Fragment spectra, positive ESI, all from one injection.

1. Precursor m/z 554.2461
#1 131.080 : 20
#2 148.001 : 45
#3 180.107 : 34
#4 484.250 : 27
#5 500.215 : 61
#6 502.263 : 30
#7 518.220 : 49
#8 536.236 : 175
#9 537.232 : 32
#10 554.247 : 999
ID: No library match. No confident formula. Mass differences fit H2O to 536.236, 2 H2O to 518.220, 3 H2O to 500.215. It comes off at 4.5 min.

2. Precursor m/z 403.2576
#1 131.084 : 63 <C10H11+>
#2 175.147 : 136 <C13H19+>
#3 176.110 : 55
#4 227.179 : 61 <C17H23+>
#5 272.200 : 75 <C18H26NO+>
#6 317.219 : 62 <C19H29N2O2+>
#7 318.227 : 59
#8 335.230 : 238 <C19H31N2O3+>
#9 336.232 : 55
#10 403.258 : 999 <precursor>
ID: [M+H]+ of C23H34N2O4, probably Mandelicacidbenzylester, CC(C)(NC(=O)C1CCC2C3CCC4NC(=O)C=CC4(C)C3CCC12C)C(=O)O. This scan alone may not settle the call. It comes off at 4.4 min.
Ranked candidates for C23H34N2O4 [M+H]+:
  Mandelicacidbenzylester, CC(C)(NC(=O)C1CCC2C3CCC4NC(=O)C=CC4(C)C3CCC12C)C(=O)O (71%)
  something else (29%)

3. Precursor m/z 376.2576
#1 208.146 : 84
#2 209.127 : 342 <C11H17N2O2+>
#3 218.126 : 110 <C12H16N3O+>
#4 262.254 : 153 <C18H32N+>
#5 275.175 : 143 <C16H23N2O2+>
#6 292.200 : 371 <C16H26N3O2+>
#7 293.190 : 195
#8 302.186 : 367 <C17H24N3O2+>
#9 303.189 : 95
#10 376.259 : 999 <precursor>
ID: [M+H]+ of C21H33N3O3; best candidate, uncertain: CC(C)(C)C(=O)Nc1cc(NC(=O)C(C)(C)C)cc(NC(=O)C(C)(C)C)c1. Class: Benzene and substituted derivatives. It comes off at 5.5 min.
Ranked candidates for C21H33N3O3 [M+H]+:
  CC(C)(C)C(=O)Nc1cc(NC(=O)C(C)(C)C)cc(NC(=O)C(C)(C)C)c1 (68%)
  something else (32%)

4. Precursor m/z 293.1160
#1 105.069 : 85 <C8H9+>
#2 107.050 : 125
#3 121.027 : 150 <C7H5O2+>
#4 163.042 : 88
#5 173.020 : 80
#6 175.038 : 999 <C10H7O3+>
#7 189.055 : 404 <C11H9O3+>
#8 191.030 : 142
#9 251.069 : 569 <C16H11O3+>
#10 252.071 : 83
ID: C19H17O3+; most likely C19H16O3 as [M+H]+. No structure assigned. Class: Coumarins and derivatives. It comes off at 5.1 min.
Ranked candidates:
  2-methyl-4-phenyl-3,4-dihydro-2H-pyrano[3,2-c]chromen-5-one, CC1CC(c2ccccc2)c2c(c3ccccc3oc2=O)O1 as [M+H]+ (19%)
  S,R-Warfarin alcohol, CC(O)CC(c1ccccc1)c1c(O)c2ccccc2oc1=O as [M+H-H2O]+ (10%)
  something else (71%)

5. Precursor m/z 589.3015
#1 343.162 : 265
#2 346.192 : 164 <C22H24N3O+>
#3 348.208 : 286
#4 392.199 : 174 <C28H26NO+>
#5 406.210 : 249
#6 421.232 : 232
#7 464.217 : 999
#8 465.222 : 698 <C28H33O6+>
#9 466.227 : 289
#10 589.301 : 174 <precursor>
ID: C33H41N4O6+; most likely C33H40N4O6 as [M+H]+. No structure assigned. Class: Tetrapyrroles and derivatives. It comes off at 4.6 min.
Ranked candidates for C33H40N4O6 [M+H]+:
  CC=C1C(=CC2=NC(=Cc3[nH]c(CC4NC(=O)C(CC)=C4C)c(C)c3CCC(=O)O)C(CCC(=O)O)=C2C)NC(=O)C1C (in silico) (13%)
  something else (87%)

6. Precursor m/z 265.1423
#1 104.107 : 99
#2 121.027 : 124 <C7H5O2+>
#3 135.043 : 391 <C8H7O2+>
#4 153.055 : 262 <C8H9O3+>
#5 167.068 : 228 <C9H11O3+>
#6 184.073 : 173
#7 190.964 : 111
#8 216.979 : 184
#9 223.133 : 999 <C13H19O3+>
#10 224.132 : 159
ID: Composition C15H21O4+; not identified further. This scan alone may not settle the call. It comes off at 6.1 min.

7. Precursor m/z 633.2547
#1 205.097 : 80 <C11H13N2O2+>
#2 255.111 : 97 <C15H15N2O2+>
#3 286.128 : 76 <C13H20NO6+>
#4 299.137 : 999 <C17H19N2O3+>
#5 300.141 : 183
#6 301.117 : 89 <C16H17N2O4+>
#7 327.134 : 121
#8 427.147 : 125
#9 429.163 : 100
#10 633.255 : 246 <precursor>
ID: Best ion formula, uncertain: C33H37N4O9+. It comes off at 5.2 min.

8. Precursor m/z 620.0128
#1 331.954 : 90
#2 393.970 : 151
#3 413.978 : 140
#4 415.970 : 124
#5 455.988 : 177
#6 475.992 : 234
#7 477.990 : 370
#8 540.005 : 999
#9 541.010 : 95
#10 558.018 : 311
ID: Likely inorganic or metal-containing ion. This scan alone may not settle the call. It comes off at 5.5 min.

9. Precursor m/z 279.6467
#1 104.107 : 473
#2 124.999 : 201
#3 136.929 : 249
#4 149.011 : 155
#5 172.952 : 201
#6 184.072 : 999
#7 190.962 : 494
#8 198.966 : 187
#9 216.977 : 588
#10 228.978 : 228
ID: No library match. No confident formula. It comes off at 6.3 min.

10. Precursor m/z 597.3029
#1 107.083 : 58 <C8H11+>
#2 135.114 : 77
#3 147.116 : 54 <C11H15+>
#4 155.010 : 157 <C3H8O5P+>
#5 173.018 : 65 <C3H10O6P+>
#6 245.223 : 90 <C18H29+>
#7 263.228 : 101
#8 337.208 : 69
#9 337.270 : 999 <C21H37O3+>
#10 338.271 : 234
ID: Tentatively the lipid LPI 18:2 (C27H49O12P, [M+H]+). It comes off at 6.1 min.

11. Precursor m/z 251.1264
#1 121.028 : 55 <C7H5O2+>
#2 135.043 : 505 <C8H7O2+>
#3 136.046 : 39
#4 139.038 : 383 <C7H7O3+>
#5 140.041 : 41
#6 153.054 : 528 <C8H9O3+>
#7 154.056 : 49
#8 191.103 : 35
#9 209.116 : 999 <C12H17O3+>
#10 210.122 : 110
ID: C14H19O4+; most likely C14H18O4 as [M+H]+. No structure assigned. It comes off at 5.4 min.

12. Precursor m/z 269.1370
#1 127.031 : 31
#2 135.041 : 150
#3 139.037 : 163 <C7H7O3+>
#4 140.032 : 31
#5 153.052 : 339
#6 209.115 : 999 <C12H17O3+>
#7 210.117 : 158
ID: Best ion formula, uncertain: C14H21O5+. This ion alone may not settle the call. It comes off at 5.4 min.

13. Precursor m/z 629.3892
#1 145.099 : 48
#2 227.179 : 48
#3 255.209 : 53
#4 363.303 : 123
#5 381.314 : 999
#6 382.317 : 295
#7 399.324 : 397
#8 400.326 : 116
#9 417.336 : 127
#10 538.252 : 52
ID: C33H57O11+; most likely C33H56O11 as [M+H]+. No structure assigned. Some main peaks are unassigned, so the spectrum may be mixed. It comes off at 4.9 min.

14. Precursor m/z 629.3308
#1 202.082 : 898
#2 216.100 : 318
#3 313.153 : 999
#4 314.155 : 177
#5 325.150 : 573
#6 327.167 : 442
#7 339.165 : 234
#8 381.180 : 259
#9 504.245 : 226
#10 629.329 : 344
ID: C34H46N4NaO6+; most likely C34H46N4O6 as [M+Na]+. No structure assigned. Class: Tetrapyrroles and derivatives. It comes off at 5.6 min.
Ranked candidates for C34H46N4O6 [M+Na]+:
  CCC1=C(C)C(C(C)c2[nH]c(Cc3[nH]c(CC4NC(=O)C(C)=C4CC)c(C)c3CCC(=O)O)c(CCC(=O)O)c2C)NC1=O (16%)
  something else (84%)

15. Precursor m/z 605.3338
#1 180.102 : 364 <C10H14NO2+>
#2 303.170 : 76
#3 357.108 : 37
#4 357.180 : 999
#5 358.181 : 208
#6 480.241 : 40
#7 605.333 : 93 <precursor>
ID: C34H45N4O6+; most likely C34H44N4O6 as [M+H]+. No structure assigned. Class: Tetrapyrroles and derivatives. It comes off at 4.5 min.
Ranked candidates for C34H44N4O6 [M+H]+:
  C=CC1=C(C)C(Cc2[nH]c(CC3N=C(CC4NC(=O)C(C)C4=CC)C(C)=C3CCC(=O)O)c(CCC(=O)OC)c2C)NC1=O (14%)
  something else (86%)

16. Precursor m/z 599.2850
#1 267.112 : 212 <C16H15N2O2+>
#2 285.121 : 577 <C16H17N2O3+>
#3 299.139 : 327
#4 300.144 : 194 <C14H22NO6+>
#5 301.150 : 362
#6 313.152 : 999 <C18H21N2O3+>
#7 314.155 : 224
#8 490.213 : 133 <C31H28N3O3+>
#9 582.259 : 270 <C34H36N3O6+>
#10 599.280 : 203 <precursor>
ID: Tentatively C=CC1=C(C)C(=Cc2[nH]c(Cc3[nH]c(C=C4NC(=O)C(C)=C4C=C)c(C)c3CCC(=O)O)c(CCC(=O)OC)c2C)NC1=O or a related isomer (C34H38N4O6, [M+H]+). Class: Tetrapyrroles and derivatives. It comes off at 4.3 min.
Ranked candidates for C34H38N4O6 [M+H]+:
  C=CC1=C(C)C(=Cc2[nH]c(Cc3[nH]c(C=C4NC(=O)C(C)=C4C=C)c(C)c3CCC(=O)O)c(CCC(=O)OC)c2C)NC1=O (6%)
  C=CC1=C(C)C(=O)NC1=Cc1[nH]c(Cc2[nH]c(C=C3NC(=O)C(C)=C3C=C)c(C)c2CCC(=O)OC)c(CCC(=O)O)c1C (4%)
  something else (90%)

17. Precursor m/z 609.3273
#1 124.074 : 70
#2 164.071 : 59 <C9H10NO2+>
#3 180.101 : 999 <C10H14NO2+>
#4 181.104 : 95
#5 182.080 : 102 <C9H12NO3+>
#6 287.139 : 57
#7 303.170 : 268
#8 304.173 : 74
#9 317.150 : 43
#10 484.243 : 105
ID: C33H45N4O7+; most likely C33H44N4O7 as [M+H]+. No structure assigned. Class: Tetrapyrroles and derivatives. It comes off at 4.5 min.
Ranked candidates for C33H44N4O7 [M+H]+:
  CCC1=C(C)C(Cc2[nH]c(Cc3[nH]c(CC4NC(=O)C(C)=C4CCO)c(C)c3CCC(=O)O)c(CCC(=O)O)c2C)NC1=O (30%)
  CC=C1C(=O)NC(Cc2[nH]c(Cc3[nH]c(=CC4NC(=O)C(C)C4CC)c(=CO)c3CCC(=O)O)c(CCC(=O)O)c2C)C1C (4%)
  CCC1C(=O)NC(Cc2[nH]c(Cc3[nH]c(C=C4NC(=O)C(C)C4CC)c(C)c3CCC(=O)O)c(CCC(=O)O)c2C)C1=CO (4%)
  something else (62%)

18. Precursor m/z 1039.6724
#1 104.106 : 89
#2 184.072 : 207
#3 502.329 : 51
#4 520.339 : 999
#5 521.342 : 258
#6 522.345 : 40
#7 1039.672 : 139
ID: Best ion formula, uncertain: C52H101N2O14P2+. Some main peaks are unassigned, so the spectrum may be mixed. It comes off at 6.3 min.

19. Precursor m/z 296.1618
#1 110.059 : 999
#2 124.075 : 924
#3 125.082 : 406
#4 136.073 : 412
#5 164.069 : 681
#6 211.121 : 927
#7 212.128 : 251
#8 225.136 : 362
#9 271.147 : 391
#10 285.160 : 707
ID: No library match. Candidate ion formulas, none certain: C12H27NO5P+ 0.20. It comes off at 4.2 min.

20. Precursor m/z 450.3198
#1 147.116 : 216 <C11H15+>
#2 158.080 : 277 <C7H12NO3+>
#3 175.146 : 238 <C13H19+>
#4 201.162 : 587 <C15H21+>
#5 215.179 : 372 <C16H23+>
#6 321.256 : 478 <C24H33+>
#7 339.267 : 877 <C24H35O+>
#8 340.270 : 236
#9 414.298 : 999 <C26H40NO3+>
#10 415.302 : 293
ID: [M+H]+ of C26H43NO5, probably Glycoursodeoxycholic acid, CC(CCC(=O)NCC(=O)O)C1CCC2C3C(O)CC4CC(O)CCC4(C)C3CCC12C. Class: Steroids and steroid derivatives. It comes off at 5.3 min.
Ranked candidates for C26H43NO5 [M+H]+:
  Glycoursodeoxycholic acid, CC(CCC(=O)NCC(=O)O)C1CCC2C3C(O)CC4CC(O)CCC4(C)C3CCC12C (84%)
  glycodeoxycholic acid, CC(CCC(=O)NCC(=O)O)C1CCC2C3CCC4CC(O)CCC4(C)C3CC(O)C12C (3%)
  something else (13%)

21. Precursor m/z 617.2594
#1 285.125 : 99 <C21H17O+>
#2 297.123 : 833
#3 298.125 : 176
#4 299.137 : 226 <C17H19N2O3+>
#5 313.117 : 637 <C17H17N2O4+>
#6 581.239 : 891 <C33H33N4O6+>
#7 582.241 : 357
#8 583.244 : 96
#9 599.249 : 999 <C33H35N4O7+>
#10 600.252 : 365
ID: Best ion formula, uncertain: C33H37N4O8+. This scan alone may not settle the call. It comes off at 5.2 min.

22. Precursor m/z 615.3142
#1 189.162 : 128
#2 202.085 : 502 <C12H12NO2+>
#3 215.176 : 231
#4 243.211 : 127 <C18H27+>
#5 313.152 : 879
#6 325.150 : 345
#7 365.318 : 262
#8 383.329 : 999
#9 384.335 : 345
#10 615.315 : 182 <precursor>
ID: Composition C33H44N4NaO6+; not identified further. Class: Tetrapyrroles and derivatives. This scan alone may not settle the call. It comes off at 5.3 min.

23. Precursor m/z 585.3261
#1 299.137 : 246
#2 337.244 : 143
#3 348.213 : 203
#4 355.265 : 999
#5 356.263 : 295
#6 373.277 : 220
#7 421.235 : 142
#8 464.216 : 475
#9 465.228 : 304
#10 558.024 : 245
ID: C30H49O11+; most likely C30H48O11 as [M+H]+. No structure assigned. It comes off at 4.6 min.

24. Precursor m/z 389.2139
#1 133.102 : 161 <C10H13+>
#2 147.078 : 192
#3 171.117 : 185 <C13H15+>
#4 173.095 : 193 <C12H13O+>
#5 175.109 : 209
#6 187.109 : 178 <C13H15O+>
#7 283.168 : 192 <C19H23O2+>
#8 323.200 : 196
#9 341.210 : 999 <C22H29O3+>
#10 342.212 : 216
ID: Best ion formula, uncertain: C23H33O3S+. Class: Steroids and steroid derivatives. It comes off at 5.5 min.
Ranked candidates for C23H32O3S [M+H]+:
  7-thiomethylspironolactone, CSC1CC2=CC(=O)CCC2(C)C2CCC3(C)C(CCC34CCC(=O)O4)C12 (45%)
  CSC1CC(=O)C=C2CCC3C(CCC4(C)C3CCC43CCC(=O)O3)C21C (6%)
  something else (49%)

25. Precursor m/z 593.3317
#1 124.075 : 50 <C7H10NO+>
#2 180.101 : 999 <C10H14NO2+>
#3 181.104 : 98
#4 303.169 : 408 <C17H23N2O3+>
#5 304.172 : 86
#6 343.164 : 106 <C19H23N2O4+>
#7 344.170 : 75
#8 468.246 : 61
ID: [M+H]+ of C33H44N4O6; best candidate, uncertain: Urobilinogen, CCC1=C(C)C(Cc2[nH]c(Cc3[nH]c(CC4NC(=O)C(C)=C4CC)c(C)c3CCC(=O)O)c(CCC(=O)O)c2C)NC1=O. Class: Tetrapyrroles and derivatives. It comes off at 5.3 min.
Ranked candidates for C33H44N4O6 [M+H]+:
  Urobilinogen, CCC1=C(C)C(Cc2[nH]c(Cc3[nH]c(CC4NC(=O)C(C)=C4CC)c(C)c3CCC(=O)O)c(CCC(=O)O)c2C)NC1=O (69%)
  CCC1=C(C)C(Cc2[nH]c(Cc3[nH]c(CC4NC(=O)C(CC)=C4C)c(C)c3CCC(=O)O)c(CCC(=O)O)c2C)NC1=O (6%)
  something else (25%)

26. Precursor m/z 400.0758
#1 92.048 : 596 <C6H6N+>
#2 122.059 : 572
#3 138.054 : 875 <C7H8NO2+>
#4 152.069 : 999
#5 168.064 : 822
#6 185.050 : 878
#7 303.081 : 339
#8 304.087 : 391
#9 336.114 : 603 <C16H16F2N3O3+>
#10 400.080 : 295 <precursor>
ID: [M+H]+ of C16H15F2N3O5S, probably COc1ccnc(CS(=O)(=O)c2nc3ccc(OC(F)F)cc3[nH]2)c1OC. Class: Benzimidazoles. It comes off at 4.1 min.
Ranked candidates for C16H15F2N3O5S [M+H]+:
  COc1ccnc(CS(=O)(=O)c2nc3ccc(OC(F)F)cc3[nH]2)c1OC (80%)
  something else (20%)

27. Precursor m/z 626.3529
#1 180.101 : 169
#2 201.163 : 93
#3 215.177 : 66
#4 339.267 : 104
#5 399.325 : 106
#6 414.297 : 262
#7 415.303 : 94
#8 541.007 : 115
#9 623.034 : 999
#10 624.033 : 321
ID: C32H52NO11+; most likely C32H51NO11 as [M+H]+. No structure assigned. Some main peaks are unassigned, so the spectrum may be mixed. It comes off at 4.8 min.

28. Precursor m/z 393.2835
#1 209.123 : 102
#2 218.124 : 49
#3 275.179 : 37
#4 292.203 : 116 <C16H26N3O2+>
#5 293.188 : 138
#6 302.185 : 179
#7 303.194 : 35
#8 358.250 : 36
#9 376.259 : 999 <C21H34N3O3+>
#10 377.260 : 227
ID: [M+NH4]+ of C21H33N3O3; best candidate, uncertain: CC(C)(C)C(=O)Nc1cc(NC(=O)C(C)(C)C)cc(NC(=O)C(C)(C)C)c1. Class: Benzene and substituted derivatives. It comes off at 5.5 min.
Ranked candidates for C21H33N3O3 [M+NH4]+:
  CC(C)(C)C(=O)Nc1cc(NC(=O)C(C)(C)C)cc(NC(=O)C(C)(C)C)c1 (66%)
  N-[3,5-bis(2-methylbutanoylamino)phenyl]-2-methylbutanamide, CCC(C)C(=O)Nc1cc(NC(=O)C(C)CC)cc(NC(=O)C(C)CC)c1 (5%)
  something else (29%)

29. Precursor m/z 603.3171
#1 147.996 : 151
#2 346.184 : 186
#3 406.209 : 164 <C24H28N3O3+>
#4 447.218 : 321
#5 476.210 : 158
#6 478.220 : 830 <C28H32NO6+>
#7 479.238 : 999 <C29H35O6+>
#8 480.237 : 289 <C28H34NO6+>
#9 486.260 : 188
#10 603.318 : 152 <precursor>
ID: Composition C34H43N4O6+; not identified further. Class: Tetrapyrroles and derivatives. This scan alone may not settle the call. It comes off at 5.0 min.

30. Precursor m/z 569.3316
#1 109.099 : 102 <C8H13+>
#2 141.017 : 295 <C6H5O4+>
#3 175.150 : 112
#4 195.137 : 259 <C12H19O2+>
#5 201.162 : 155 <C15H21+>
#6 215.179 : 126 <C16H23+>
#7 247.170 : 188 <C16H23O2+>
#8 275.200 : 113 <C18H27O2+>
#9 357.278 : 999 <C24H37O2+>
#10 358.279 : 256
ID: C30H49O10+; most likely C30H48O10 as [M+H]+. No structure assigned. Class: Steroids and steroid derivatives. It comes off at 5.2 min.
Ranked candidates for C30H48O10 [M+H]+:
  CC(CCC(=O)O)C1CCC2C3C(O)CC4CC(OC5OC(C(=O)O)C(O)C(O)C5O)CCC4(C)C3CCC12C (4%)
  chenodeoxycholoyl-24-O-(beta-glucuronate), CC(CCC(=O)OC1OC(C(=O)O)C(O)C(O)C1O)C1CCC2C3C(O)CC4CC(O)CCC4(C)C3CCC12C (3%)
  hyodeoxycholate 6-O-(beta-glucuronate), CC(CCC(=O)O)C1CCC2C3CC(OC4OC(C(=O)O)C(O)C(O)C4O)C4CC(O)CCC4(C)C3CCC12C (3%)
  something else (90%)

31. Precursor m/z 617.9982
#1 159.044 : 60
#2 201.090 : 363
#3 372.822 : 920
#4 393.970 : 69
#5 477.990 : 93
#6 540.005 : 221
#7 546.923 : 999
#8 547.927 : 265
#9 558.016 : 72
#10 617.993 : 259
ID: Likely inorganic or metal-containing ion. It comes off at 5.9 min.

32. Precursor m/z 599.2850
#1 227.115 : 146 <C14H15N2O+>
#2 267.113 : 271
#3 285.123 : 587
#4 299.137 : 999 <C17H19N2O3+>
#5 300.145 : 256
#6 301.154 : 206 <C17H21N2O3+>
#7 313.155 : 626
#8 314.157 : 179
#9 582.263 : 308
#10 599.293 : 135
ID: Tentatively C=CC1=C(C)C(=Cc2[nH]c(Cc3[nH]c(C=C4NC(=O)C(C)=C4C=C)c(C)c3CCC(=O)O)c(CCC(=O)OC)c2C)NC1=O or a related isomer (C34H38N4O6, [M+H]+). Class: Tetrapyrroles and derivatives. It comes off at 5.1 min.
Ranked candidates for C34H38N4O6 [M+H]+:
  C=CC1=C(C)C(=Cc2[nH]c(Cc3[nH]c(C=C4NC(=O)C(C)=C4C=C)c(C)c3CCC(=O)O)c(CCC(=O)OC)c2C)NC1=O (10%)
  C=CC1=C(C)C(=O)NC1=Cc1[nH]c(Cc2[nH]c(C=C3NC(=O)C(C)=C3C=C)c(C)c2CCC(=O)OC)c(CCC(=O)O)c1C (4%)
  something else (86%)

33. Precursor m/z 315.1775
#1 97.029 : 63 <C5H5O2+>
#2 111.045 : 73
#3 125.023 : 999 <C6H5O3+>
#4 126.028 : 81
#5 139.039 : 128 <C7H7O3+>
#6 157.049 : 33
#7 167.033 : 298 <C8H7O4+>
ID: Best ion formula, uncertain: C16H27O6+. It comes off at 5.8 min.

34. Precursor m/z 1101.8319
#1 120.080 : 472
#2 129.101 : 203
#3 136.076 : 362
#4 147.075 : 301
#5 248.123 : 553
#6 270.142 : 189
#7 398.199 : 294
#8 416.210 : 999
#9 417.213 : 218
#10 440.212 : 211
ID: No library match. No confident formula. By mass alone: 147.075 C5H11N2O3+. It comes off at 5.7 min.

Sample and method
Sample origin: Homo sapiens
Mass spectrometer: maXis
Study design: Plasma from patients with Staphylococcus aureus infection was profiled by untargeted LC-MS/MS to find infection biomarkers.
Material: plasma
Dataset: S aureus infection biomarkers
Tags: GNPS, Metabolomics, plasma, human
